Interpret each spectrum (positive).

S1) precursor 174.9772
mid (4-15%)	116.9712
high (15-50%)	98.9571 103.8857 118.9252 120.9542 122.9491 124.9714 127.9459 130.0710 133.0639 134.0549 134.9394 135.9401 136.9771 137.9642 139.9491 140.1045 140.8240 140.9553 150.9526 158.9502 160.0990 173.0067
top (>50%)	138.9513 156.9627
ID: Likely inorganic or metal-containing ion. A better scan would help confirm this. Confidence 0.74. Elutes at 2.2 min.

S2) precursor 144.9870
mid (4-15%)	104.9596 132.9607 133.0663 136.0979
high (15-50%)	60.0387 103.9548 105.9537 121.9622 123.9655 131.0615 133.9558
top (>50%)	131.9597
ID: Likely inorganic or metal-containing ion. Confidence 0.80. Elutes at 10.5 min.

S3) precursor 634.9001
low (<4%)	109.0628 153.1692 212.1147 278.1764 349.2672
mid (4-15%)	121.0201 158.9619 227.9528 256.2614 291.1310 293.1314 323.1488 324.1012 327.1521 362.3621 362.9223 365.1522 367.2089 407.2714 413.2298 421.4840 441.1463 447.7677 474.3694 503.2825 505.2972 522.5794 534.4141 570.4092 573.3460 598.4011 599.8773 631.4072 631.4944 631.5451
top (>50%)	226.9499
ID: Likely inorganic or metal-containing ion. A better scan would help confirm this. Confidence 0.78. Elutes at 12.2 min.

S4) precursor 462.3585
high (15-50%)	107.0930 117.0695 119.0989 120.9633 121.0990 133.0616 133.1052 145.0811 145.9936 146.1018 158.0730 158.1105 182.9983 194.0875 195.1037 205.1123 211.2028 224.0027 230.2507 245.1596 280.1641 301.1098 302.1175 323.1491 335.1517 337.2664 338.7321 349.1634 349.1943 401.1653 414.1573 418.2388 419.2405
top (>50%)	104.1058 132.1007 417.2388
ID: Tentative composition C28H48NO4+. Some main peaks are unassigned, so the spectrum may be mixed. Elutes at 6.3 min.

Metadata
Organisms in the study include: Acropora, Porites
Mass spectrometer: maXis
Setting: Vostok island
Transect sample: A
Method: maXis qTOF positive mode
Material: coral or algae tissue disc
Extract: 70% methanol
Title: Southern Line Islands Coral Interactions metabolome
